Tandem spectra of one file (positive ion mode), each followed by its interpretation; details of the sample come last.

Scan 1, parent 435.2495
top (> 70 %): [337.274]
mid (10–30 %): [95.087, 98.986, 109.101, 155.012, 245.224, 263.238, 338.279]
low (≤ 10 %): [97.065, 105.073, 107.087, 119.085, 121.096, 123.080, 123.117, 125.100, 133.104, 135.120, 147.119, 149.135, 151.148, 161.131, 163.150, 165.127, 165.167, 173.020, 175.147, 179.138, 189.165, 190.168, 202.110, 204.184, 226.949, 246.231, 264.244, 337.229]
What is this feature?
Tentatively the lipid LPA 18:2 (C21H39O7P, [M+H]+). Retention 362 s.
Annotated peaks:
  95.087 = C7H11+
  97.065 = C6H9O+
  109.101 = C8H13+
  119.085 = C9H11+
  123.117 = C9H15+
  151.148 = C11H19+
  155.012 = C3H8O5P+
  189.165 = C14H21+
  263.238 = C18H31O+
  337.274 = C21H37O3+ loss of H3PO4

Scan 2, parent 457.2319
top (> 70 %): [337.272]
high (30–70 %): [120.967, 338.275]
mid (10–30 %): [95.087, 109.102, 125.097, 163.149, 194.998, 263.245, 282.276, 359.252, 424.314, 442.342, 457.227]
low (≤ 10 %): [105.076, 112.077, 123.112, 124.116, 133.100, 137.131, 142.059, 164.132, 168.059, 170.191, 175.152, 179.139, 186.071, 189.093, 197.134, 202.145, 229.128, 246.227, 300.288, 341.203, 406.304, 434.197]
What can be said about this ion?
Probably LPA 18:2, C21H39O7P, as [M+Na]+. This scan alone may not settle the call. Retention 362 s.
Annotated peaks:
  109.102 = C8H13+
  125.097 = C8H13O+
  163.149 = C12H19+
  197.134 = C15H17+
  337.272 = C19H38NaO3+

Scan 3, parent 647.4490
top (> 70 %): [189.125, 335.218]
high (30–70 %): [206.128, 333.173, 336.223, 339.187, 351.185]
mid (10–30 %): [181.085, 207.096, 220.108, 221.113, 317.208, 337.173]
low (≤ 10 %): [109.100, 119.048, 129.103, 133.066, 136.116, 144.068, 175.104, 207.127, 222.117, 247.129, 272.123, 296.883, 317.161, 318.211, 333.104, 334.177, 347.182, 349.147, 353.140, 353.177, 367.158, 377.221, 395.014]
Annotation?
Best ion formula, uncertain: C36H64NaO8+. The call may need more than this one scan. Retention 368 s.

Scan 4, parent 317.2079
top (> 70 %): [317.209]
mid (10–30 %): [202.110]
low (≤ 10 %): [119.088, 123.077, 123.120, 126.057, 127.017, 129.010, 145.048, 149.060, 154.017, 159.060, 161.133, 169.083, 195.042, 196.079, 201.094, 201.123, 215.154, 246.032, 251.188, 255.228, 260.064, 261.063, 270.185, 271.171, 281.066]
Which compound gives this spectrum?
Ion formula C18H30NaO3+; adduct and structure open. Another ion of the same compound would help confirm this. Retention 376 s.

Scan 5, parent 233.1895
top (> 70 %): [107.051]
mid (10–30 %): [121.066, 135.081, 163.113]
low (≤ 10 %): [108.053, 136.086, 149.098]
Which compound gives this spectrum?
Best ion formula, uncertain: C16H25O+. The call may need more than this one scan. Much of the strong signal is not assigned to this ion. Retention 377 s.

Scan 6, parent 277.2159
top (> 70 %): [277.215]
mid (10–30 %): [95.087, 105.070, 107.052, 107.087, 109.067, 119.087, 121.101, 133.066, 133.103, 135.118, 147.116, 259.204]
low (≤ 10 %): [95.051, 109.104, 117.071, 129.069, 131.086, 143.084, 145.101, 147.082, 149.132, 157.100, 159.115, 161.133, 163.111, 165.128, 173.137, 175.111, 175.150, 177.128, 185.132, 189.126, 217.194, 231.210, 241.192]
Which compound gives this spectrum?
Low-mass fragments fit 165.128 C11H17O+, 161.133 C12H17+, 135.118 C10H15+, 131.086 C10H11+, 121.101 C9H13+, 117.071 C9H9+, 107.087 C8H11+, 105.070 C8H9+, 95.051 C6H7O+. Retention 378 s.

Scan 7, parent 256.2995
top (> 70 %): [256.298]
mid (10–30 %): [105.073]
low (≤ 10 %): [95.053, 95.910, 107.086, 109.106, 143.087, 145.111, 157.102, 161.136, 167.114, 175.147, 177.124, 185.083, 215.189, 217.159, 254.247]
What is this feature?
Unassigned. Retention 378 s.

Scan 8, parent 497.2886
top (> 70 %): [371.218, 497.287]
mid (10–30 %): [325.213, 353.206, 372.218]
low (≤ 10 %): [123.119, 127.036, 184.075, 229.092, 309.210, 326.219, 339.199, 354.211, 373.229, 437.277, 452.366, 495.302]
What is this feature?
Best ion formula, uncertain: C28H42NaO6+. Another ion of the same compound would help confirm this. Retention 380 s.
Annotated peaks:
  371.218 = C21H32NaO4+
  497.287 = C28H42NaO6+ (precursor)

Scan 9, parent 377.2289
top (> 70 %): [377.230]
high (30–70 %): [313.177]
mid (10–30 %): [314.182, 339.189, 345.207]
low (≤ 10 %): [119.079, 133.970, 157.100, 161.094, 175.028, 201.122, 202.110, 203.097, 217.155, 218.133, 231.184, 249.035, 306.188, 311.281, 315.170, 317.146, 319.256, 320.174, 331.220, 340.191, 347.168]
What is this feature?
Best ion formula, uncertain: C20H34NaO5+. This scan alone may not settle the call. Retention 381 s.
Annotated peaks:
  161.094 = C9H14NaO+
  345.207 = C19H30NaO4+ loss of CH4O
  377.230 = C20H34NaO5+ (precursor)

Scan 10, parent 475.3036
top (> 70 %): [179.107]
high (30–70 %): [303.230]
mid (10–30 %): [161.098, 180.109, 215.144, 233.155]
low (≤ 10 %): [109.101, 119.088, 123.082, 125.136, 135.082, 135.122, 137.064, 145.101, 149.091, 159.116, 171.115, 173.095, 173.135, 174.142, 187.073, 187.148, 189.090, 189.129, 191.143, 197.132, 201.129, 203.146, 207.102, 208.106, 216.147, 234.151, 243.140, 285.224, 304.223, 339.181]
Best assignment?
Best ion formula, uncertain: C28H43O6+. Retention 381 s.
Annotated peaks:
  123.082 = C8H11O+
  135.082 = C9H11O+
  179.107 = C11H15O2+
  189.129 = C13H17O+
  197.132 = C15H17+
  201.129 = C14H17O+
  207.102 = C12H15O3+
  215.144 = C15H19O+
  233.155 = C15H21O2+
  243.140 = C16H19O2+
  285.224 = C20H29O+
  339.181 = C18H27O6+

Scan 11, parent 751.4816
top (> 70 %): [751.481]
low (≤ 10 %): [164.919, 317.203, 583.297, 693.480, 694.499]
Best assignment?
Ion C36H72NaO14+, likely [M+Na]+ of C36H72O14; structure open. This scan alone may not settle the call. Retention 383 s.
Structure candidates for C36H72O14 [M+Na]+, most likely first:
  CCCCCCCCCCCCOCCOCCOCCOCCOCCOCCOCCOCCOCCOCCOCCOCC(=O)O 0.36
  not listed 0.64
Annotated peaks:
  583.297 = C24H48NaO14+
  751.481 = C36H72NaO14+ (precursor)

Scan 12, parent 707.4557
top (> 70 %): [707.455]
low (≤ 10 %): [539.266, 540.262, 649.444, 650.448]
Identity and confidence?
Best ion formula, uncertain: C34H68NaO13+. Retention 383 s.

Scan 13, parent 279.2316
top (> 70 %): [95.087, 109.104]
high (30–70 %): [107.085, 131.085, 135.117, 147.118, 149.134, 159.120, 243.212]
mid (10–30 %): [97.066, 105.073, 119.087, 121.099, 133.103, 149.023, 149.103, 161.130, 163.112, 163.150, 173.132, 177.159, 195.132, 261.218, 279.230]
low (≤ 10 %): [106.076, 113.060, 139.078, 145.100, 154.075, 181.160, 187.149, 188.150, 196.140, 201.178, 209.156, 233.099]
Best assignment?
Ion formula C18H31O2+; adduct and structure open. Much of the strong signal is not assigned to this ion. Retention 389 s.

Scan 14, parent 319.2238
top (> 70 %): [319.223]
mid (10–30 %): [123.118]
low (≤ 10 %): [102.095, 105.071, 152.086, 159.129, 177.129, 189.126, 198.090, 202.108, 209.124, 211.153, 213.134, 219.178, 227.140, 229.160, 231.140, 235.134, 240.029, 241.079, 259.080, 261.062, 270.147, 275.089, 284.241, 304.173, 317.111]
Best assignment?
Ion formula C18H32NaO3+; adduct and structure open. Another ion of the same compound would help confirm this. Retention 390 s.

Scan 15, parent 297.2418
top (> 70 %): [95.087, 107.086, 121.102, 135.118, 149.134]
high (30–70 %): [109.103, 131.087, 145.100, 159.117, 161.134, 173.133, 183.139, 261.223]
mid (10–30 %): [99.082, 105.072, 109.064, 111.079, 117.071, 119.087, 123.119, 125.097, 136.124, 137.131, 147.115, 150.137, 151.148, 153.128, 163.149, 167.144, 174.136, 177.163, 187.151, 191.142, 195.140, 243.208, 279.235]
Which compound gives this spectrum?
Tentatively the lipid FA 18:2;O (C18H32O3, [M+H]+). This scan alone may not settle the call. Retention 390 s.
Annotated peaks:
  107.086 = C8H11+
  109.064 = C7H9O+
  117.071 = C9H9+
  119.087 = C9H11+
  121.102 = C9H13+
  125.097 = C8H13O+
  135.118 = C10H15+
  149.134 = C11H17+
  151.148 = C11H19+
  153.128 = C10H17O+
  159.117 = C12H15+
  161.134 = C12H17+
  163.149 = C12H19+
  167.144 = C11H19O+
  183.139 = C11H19O2+
  261.223 = C18H29O+ loss of 2 H2O

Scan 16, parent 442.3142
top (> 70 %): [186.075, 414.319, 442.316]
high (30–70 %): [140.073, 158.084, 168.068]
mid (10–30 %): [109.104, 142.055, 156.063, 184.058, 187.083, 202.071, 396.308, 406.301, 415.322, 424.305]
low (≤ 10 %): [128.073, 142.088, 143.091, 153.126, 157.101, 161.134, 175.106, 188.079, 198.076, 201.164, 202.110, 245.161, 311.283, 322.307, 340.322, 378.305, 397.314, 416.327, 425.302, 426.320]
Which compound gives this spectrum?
Best ion formula, uncertain: C24H44NO6+. This scan alone may not settle the call. Retention 393 s.

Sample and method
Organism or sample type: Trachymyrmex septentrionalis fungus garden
Mass spectrometer: maXis
Material: fungus garden
Extract: dichloromethane:methanol 2:1
Method: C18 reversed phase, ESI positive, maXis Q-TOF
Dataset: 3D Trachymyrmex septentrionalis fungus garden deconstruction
